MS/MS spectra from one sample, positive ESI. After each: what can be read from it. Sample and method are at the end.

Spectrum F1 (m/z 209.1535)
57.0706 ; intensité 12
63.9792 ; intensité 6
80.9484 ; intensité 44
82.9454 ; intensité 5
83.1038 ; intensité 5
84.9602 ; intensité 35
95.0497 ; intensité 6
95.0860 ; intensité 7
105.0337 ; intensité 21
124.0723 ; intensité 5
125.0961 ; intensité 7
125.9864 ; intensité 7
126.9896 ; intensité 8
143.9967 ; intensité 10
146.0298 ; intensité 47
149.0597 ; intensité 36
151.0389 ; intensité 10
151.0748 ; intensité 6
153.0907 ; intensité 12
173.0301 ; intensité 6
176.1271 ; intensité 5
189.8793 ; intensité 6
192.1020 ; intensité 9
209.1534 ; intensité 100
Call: Composition C13H21O2+; not identified further. A better scan would help confirm this. Much of the strong signal is not assigned to this ion. tR 3.7 min.

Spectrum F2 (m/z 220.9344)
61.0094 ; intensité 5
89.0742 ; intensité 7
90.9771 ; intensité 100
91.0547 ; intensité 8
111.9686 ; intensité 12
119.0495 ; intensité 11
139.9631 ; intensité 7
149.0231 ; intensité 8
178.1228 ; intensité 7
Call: Likely inorganic or metal-containing ion. A better scan would help confirm this. tR 3.7 min.

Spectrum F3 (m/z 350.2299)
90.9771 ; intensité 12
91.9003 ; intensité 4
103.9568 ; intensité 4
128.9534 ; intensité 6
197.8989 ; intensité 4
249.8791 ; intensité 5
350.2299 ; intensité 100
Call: Composition C18H33NNaO4+; not identified further. A better scan would help confirm this. tR 3.7 min.

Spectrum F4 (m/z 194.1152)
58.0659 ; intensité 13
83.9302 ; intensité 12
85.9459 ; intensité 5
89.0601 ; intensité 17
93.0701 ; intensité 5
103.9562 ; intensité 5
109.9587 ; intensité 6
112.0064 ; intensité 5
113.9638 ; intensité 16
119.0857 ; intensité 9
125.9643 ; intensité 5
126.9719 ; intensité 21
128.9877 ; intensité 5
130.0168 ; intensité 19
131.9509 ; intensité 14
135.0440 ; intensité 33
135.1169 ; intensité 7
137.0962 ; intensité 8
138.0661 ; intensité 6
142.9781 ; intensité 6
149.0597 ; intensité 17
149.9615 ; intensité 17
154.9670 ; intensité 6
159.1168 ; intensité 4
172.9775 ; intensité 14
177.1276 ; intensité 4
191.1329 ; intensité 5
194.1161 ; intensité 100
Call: Likely inorganic or metal-containing ion. A better scan would help confirm this. tR 3.8 min.

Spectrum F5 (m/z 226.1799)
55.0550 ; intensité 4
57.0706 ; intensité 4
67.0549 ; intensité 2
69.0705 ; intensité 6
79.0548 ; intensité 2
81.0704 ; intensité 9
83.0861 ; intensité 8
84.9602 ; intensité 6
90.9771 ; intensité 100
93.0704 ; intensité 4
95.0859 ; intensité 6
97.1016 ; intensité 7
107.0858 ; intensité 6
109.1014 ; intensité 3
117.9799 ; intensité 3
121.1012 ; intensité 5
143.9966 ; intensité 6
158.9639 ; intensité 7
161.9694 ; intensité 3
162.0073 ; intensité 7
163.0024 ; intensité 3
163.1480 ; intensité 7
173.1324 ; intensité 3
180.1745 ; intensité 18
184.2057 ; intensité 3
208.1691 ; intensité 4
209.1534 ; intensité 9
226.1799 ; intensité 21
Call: Tentative composition C13H24NO2+. Much of the strong signal is not assigned to this ion. tR 3.8 min.

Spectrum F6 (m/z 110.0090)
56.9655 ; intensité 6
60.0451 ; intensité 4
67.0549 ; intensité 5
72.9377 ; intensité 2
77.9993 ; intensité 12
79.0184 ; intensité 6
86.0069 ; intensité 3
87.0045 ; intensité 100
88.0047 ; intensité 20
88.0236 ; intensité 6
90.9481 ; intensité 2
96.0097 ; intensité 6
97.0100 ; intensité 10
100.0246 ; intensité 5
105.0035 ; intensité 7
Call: Reads as magnesium adduct ion (MgC3H4NO2+). tR 3.7 min.

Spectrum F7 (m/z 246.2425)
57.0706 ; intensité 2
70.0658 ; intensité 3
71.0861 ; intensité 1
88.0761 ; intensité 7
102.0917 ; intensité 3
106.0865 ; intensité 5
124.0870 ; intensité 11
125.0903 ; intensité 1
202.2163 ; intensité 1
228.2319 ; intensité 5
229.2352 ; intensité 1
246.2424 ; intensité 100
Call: Composition C14H32NO2+; not identified further. Class: Fatty Acyls. tR 3.7 min.
Assigned peaks: m/z 246.2424 precursor | m/z 228.2319 C14H30NO+ (loss of H2O) | m/z 202.2163 C12H28NO+ (loss of C2H4O) | m/z 71.0861 C5H11+ | m/z 57.0706 C4H9+

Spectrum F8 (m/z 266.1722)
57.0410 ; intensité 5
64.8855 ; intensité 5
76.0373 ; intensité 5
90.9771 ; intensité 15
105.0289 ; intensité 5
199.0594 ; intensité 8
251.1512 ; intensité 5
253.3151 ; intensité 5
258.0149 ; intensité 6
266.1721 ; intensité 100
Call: Composition C13H25NNaO3+; not identified further. This ion alone may not settle the call. tR 3.8 min.

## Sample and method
Instrument: Q Exactive
Study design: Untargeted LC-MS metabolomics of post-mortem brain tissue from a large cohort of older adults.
Run type: blank
Dataset: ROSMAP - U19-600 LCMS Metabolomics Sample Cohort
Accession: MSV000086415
